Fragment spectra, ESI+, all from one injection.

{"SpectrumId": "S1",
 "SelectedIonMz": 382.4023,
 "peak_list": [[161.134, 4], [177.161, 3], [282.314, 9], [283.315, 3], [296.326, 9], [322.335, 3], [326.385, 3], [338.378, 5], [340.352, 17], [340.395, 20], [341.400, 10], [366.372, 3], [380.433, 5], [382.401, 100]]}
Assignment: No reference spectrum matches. No confident formula. Losses from the precursor: C2H2O to 340.395. Small ions: 161.134 C12H17+. tR 570 s.

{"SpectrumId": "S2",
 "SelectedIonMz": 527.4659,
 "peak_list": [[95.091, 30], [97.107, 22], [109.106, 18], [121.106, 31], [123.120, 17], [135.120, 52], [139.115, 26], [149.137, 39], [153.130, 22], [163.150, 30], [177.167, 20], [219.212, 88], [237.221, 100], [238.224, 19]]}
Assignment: Ion formula C32H63O5+; adduct and structure open. A better scan would help confirm this. Much of the strong signal is not assigned to this ion. tR 523 s.

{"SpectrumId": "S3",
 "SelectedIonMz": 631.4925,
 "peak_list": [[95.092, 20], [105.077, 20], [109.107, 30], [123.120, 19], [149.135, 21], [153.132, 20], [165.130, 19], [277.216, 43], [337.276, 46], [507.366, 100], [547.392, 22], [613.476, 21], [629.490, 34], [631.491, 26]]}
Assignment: Tentative composition C39H67O6+. tR 534 s.

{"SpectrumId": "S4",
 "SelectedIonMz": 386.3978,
 "peak_list": [[282.315, 83], [283.317, 13], [284.331, 100, "C19H42N+"], [285.334, 14], [296.332, 3], [300.326, 86, "C19H42NO+"], [301.329, 17], [338.378, 4, "C23H48N+"], [368.388, 15], [369.398, 4]]}
Assignment: C24H52NO2+; most likely C24H51NO2 as [M+H]+. No structure assigned. tR 564 s.

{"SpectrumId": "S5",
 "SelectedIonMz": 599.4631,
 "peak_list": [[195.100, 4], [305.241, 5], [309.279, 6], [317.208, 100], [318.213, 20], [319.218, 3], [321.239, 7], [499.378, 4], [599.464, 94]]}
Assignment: Tentative composition C36H64NaO5+. A better scan would help confirm this. tR 564 s.

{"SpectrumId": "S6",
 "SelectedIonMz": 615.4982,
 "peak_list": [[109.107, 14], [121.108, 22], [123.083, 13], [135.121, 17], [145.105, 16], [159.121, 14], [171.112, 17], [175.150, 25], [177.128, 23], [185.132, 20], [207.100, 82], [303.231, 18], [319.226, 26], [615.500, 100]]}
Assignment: Tentative composition C39H67O5+. A better scan would help confirm this. tR 539 s.

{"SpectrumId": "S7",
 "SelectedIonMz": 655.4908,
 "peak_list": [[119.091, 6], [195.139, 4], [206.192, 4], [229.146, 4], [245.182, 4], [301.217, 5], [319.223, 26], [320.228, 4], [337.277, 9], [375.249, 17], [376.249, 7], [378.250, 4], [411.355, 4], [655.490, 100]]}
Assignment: Tentative composition C39H68NaO6+. A better scan would help confirm this. tR 538 s.

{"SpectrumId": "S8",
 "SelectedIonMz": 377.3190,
 "peak_list": [[143.089, 28], [157.103, 60, "C12H13+"], [183.119, 73, "C14H15+"], [185.132, 25], [195.119, 27, "C15H15+"], [197.133, 34, "C15H17+"], [199.148, 39, "C15H19+"], [211.149, 77, "C16H19+"], [225.164, 42, "C17H21+"], [237.163, 60, "C18H21+"], [251.179, 60, "C19H23+"], [252.187, 100, "C19H24+•"], [253.193, 41], [377.315, 28]]}
Assignment: Tentative composition C28H41+. tR 536 s.
Chance of each structure: CC(C)C(C)C=CC(C)C1CC=C2C3=C(CCC21C)C1(C)CCC(O)CC1=CC3 as [M+H-H2O]+, p=0.08; CC(C)C(C)C=CC(C)C1CCC2C3=CC=C4C=CCCC4(C)C3=CCC21C as [M+H]+, p=0.07; something else, p=0.85

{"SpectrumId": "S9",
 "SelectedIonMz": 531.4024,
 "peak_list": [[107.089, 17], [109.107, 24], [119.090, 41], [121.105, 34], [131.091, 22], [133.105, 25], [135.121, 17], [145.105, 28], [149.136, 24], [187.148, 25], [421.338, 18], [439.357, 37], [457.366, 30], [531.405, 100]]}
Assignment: Ion formula C33H55O5+; adduct and structure open. A better scan would help confirm this. tR 533 s.

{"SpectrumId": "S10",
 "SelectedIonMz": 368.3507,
 "peak_list": [[282.315, 100, "C19H40N+"], [283.318, 25], [308.331, 3], [312.327, 4, "C20H42NO+"], [326.341, 15], [327.341, 4], [368.350, 3, "precursor"]]}
Assignment: Ion formula C23H46NO2+; adduct and structure open. A better scan would help confirm this. tR 543 s.

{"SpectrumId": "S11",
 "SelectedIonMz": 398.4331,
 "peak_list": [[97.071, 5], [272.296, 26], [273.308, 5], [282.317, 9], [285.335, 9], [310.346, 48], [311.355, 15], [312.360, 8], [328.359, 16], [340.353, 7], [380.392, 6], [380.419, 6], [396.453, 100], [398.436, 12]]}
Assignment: Tentative composition C26H56NO+. tR 571 s.

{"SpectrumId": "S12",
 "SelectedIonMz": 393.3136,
 "peak_list": [[183.119, 5, "C14H15+"], [199.114, 4, "C14H15O+"], [209.133, 4, "C16H17+"], [211.148, 4], [214.136, 4], [215.144, 4, "C15H19O+"], [224.157, 5], [241.160, 5, "C17H21O+"], [253.159, 17, "C18H21O+"], [254.162, 4], [267.173, 9], [268.182, 100, "C19H24O+•"], [269.187, 23], [393.314, 41, "precursor"]]}
Assignment: Tentative composition C28H41O+. A better scan would help confirm this. tR 538 s.
Chance of each structure: Ergosterol peroxide, CC(C)C(C)C=CC(C)C1CCC2C1(C)CCC1C23C=CC2(CC(O)CCC12C)OO3 as [M+H-2H2O]+, p=0.19; Ergosta-4,6,8(14),22-tetraen-3-one, CC(C)C(C)C=CC(C)C1CCC2=C3C=CC4=CC(=O)CCC4(C)C3CCC21C as [M+H]+, p=0.13; C=C1C(=CC=C2CCCC3(C)C2CCC3C(C)C=CC=CC=O)CC(C)CC1C as [M+H]+, p=0.08; CC(C)C(C)C=CC(C)C1CCC2C3C=CC4=CC(=O)CCC4(C)C3=CCC12C as [M+H]+, p=0.04; something else, p=0.56

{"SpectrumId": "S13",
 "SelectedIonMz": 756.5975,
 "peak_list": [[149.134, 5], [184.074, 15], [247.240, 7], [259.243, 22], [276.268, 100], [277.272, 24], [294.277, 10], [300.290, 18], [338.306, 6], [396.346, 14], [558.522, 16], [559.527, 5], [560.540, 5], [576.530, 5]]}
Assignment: Tentative composition C43H82NO9+. This ion alone may not settle the call. tR 556 s.

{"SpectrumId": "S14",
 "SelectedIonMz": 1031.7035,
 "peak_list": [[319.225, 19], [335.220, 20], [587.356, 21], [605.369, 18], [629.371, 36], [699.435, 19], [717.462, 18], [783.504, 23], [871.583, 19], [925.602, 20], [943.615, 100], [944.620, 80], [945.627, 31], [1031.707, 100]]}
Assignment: Tentative composition C61H101NaO9P+. This ion alone may not settle the call. tR 528 s.

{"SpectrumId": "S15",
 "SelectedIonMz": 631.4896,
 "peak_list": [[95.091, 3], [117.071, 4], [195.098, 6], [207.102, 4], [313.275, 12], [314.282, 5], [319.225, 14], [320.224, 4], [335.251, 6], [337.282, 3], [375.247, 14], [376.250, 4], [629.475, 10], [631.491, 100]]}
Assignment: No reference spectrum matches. No confident formula. Small ions: 117.071 C9H9+. tR 556 s.

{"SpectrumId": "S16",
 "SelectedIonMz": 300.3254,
 "peak_list": [[112.119, 5], [128.146, 4], [156.179, 10], [157.191, 11], [170.061, 6], [172.086, 6], [198.222, 9, "C13H28N+"], [212.235, 4], [240.266, 5], [254.284, 100, "C17H36N+"], [255.288, 28], [282.323, 6], [298.311, 10], [298.347, 25]]}
Assignment: C19H42NO+; most likely C19H41NO as [M+H]+. No structure assigned. A better scan would help confirm this. tR 565 s.

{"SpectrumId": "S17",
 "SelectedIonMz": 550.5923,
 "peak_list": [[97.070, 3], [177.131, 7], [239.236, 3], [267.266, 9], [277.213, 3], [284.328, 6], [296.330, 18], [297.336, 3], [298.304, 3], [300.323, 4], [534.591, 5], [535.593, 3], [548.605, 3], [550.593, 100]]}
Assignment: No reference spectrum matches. No confident formula. tR 558 s.

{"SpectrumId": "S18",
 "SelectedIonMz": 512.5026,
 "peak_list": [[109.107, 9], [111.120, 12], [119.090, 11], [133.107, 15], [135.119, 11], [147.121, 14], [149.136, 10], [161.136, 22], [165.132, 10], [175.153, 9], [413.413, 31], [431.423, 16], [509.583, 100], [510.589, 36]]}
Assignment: Ion formula C32H66NO3+; adduct and structure open. A better scan would help confirm this. Much of the strong signal is not assigned to this ion. tR 561 s.

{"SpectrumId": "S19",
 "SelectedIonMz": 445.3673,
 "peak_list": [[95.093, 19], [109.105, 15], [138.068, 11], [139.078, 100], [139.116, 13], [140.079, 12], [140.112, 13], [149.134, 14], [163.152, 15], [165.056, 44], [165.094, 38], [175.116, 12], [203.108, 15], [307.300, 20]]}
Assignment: Tentative composition C29H49O3+. Much of the strong signal is not assigned to this ion. tR 528 s.

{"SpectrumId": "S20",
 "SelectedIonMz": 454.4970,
 "peak_list": [[282.315, 9], [300.326, 100, "C19H42NO+"], [301.329, 21], [452.519, 32]]}
Assignment: Tentative composition C30H64NO+. tR 529 s.

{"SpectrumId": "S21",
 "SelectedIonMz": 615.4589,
 "peak_list": [[135.119, 6], [173.110, 5], [195.096, 7], [195.139, 5, "C12H19O2+"], [207.101, 100, "C10H16NaO3+"], [208.102, 11], [247.133, 16], [317.209, 32, "C18H30NaO3+"], [319.225, 12, "C18H32NaO3+"], [321.239, 39], [322.237, 9], [335.218, 18], [337.236, 23, "C18H34NaO4+"], [615.457, 44, "precursor"]]}
Assignment: Tentative composition C36H64NaO6+. The call may need more than this one scan. tR 525 s.

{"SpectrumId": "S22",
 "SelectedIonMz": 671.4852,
 "peak_list": [[209.117, 12], [247.130, 11, "C13H20NaO3+"], [335.219, 20], [337.273, 14, "C19H38NaO3+"], [391.245, 12], [418.267, 15], [431.277, 30, "C24H40NaO5+"], [487.340, 10, "C28H48NaO5+"], [542.392, 30], [543.395, 10], [583.396, 100, "C34H56NaO6+"], [584.400, 36], [653.478, 12, "C39H66NaO6+"], [671.487, 27, "precursor"]]}
Assignment: Tentative composition C39H68NaO7+. This ion alone may not settle the call. tR 532 s.

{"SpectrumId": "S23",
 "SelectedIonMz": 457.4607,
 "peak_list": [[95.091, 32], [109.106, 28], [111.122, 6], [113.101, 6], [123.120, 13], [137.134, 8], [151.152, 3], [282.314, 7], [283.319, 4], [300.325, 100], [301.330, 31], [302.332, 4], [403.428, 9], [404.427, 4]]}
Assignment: Tentative composition C29H61O3+. A better scan would help confirm this. Much of the strong signal is not assigned to this ion. tR 537 s.

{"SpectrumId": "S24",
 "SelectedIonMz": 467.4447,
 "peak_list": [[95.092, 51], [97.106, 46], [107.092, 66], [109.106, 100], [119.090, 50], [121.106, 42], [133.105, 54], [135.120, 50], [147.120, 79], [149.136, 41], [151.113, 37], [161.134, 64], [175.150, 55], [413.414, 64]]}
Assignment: C30H59O3+; most likely C30H58O3 as [M+H]+. No structure assigned. Much of the strong signal is not assigned to this ion. tR 561 s.

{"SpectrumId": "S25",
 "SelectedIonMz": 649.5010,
 "peak_list": [[139.042, 14], [198.049, 13], [211.060, 34], [223.129, 28], [279.231, 15, "C16H32NaO2+"], [295.151, 17], [335.255, 17, "C19H36NaO3+"], [394.263, 14], [407.272, 27], [519.368, 100, "C29H52NaO6+"], [520.376, 32], [535.300, 15], [631.501, 12], [649.496, 23]]}
Assignment: Tentative composition C37H70NaO7+. A better scan would help confirm this. tR 564 s.

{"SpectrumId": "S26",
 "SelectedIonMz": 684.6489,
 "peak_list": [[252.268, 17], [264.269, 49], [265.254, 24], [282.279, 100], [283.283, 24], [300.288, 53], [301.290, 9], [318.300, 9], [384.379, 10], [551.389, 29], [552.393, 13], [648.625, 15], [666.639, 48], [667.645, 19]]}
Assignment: Tentative composition C42H86NO5+. A better scan would help confirm this. tR 544 s.

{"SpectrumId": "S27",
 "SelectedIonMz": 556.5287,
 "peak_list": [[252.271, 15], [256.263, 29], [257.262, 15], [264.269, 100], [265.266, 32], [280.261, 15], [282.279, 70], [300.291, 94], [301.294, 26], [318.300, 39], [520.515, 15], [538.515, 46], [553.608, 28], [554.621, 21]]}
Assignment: Ion formula C34H70NO4+; adduct and structure open. A better scan would help confirm this. tR 569 s.

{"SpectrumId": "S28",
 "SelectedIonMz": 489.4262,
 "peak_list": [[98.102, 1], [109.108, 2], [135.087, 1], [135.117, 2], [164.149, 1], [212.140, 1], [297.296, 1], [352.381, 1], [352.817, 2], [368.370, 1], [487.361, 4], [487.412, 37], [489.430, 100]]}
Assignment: Tentative composition C30H58NaO3+. This ion alone may not settle the call. tR 563 s.

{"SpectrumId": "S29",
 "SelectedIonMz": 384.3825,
 "peak_list": [[142.161, 18], [156.176, 16, "C10H22N+"], [198.224, 12], [212.240, 28, "C14H30N+"], [226.253, 18, "C15H32N+"], [280.298, 24], [296.295, 100, "C19H38NO+"], [297.298, 35], [298.309, 27], [314.306, 16, "C19H40NO2+"], [338.380, 13, "C23H48N+"], [352.363, 15], [382.438, 34], [384.384, 21, "precursor"]]}
Assignment: Tentative composition C24H50NO2+. tR 542 s.

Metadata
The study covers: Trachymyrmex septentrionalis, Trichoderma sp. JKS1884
MS platform: maXis
Time: day 4
Treatment: Trichoderma sp. JKS1884
Extract: dichloromethane:methanol 2:1
Material: fungus garden
Study: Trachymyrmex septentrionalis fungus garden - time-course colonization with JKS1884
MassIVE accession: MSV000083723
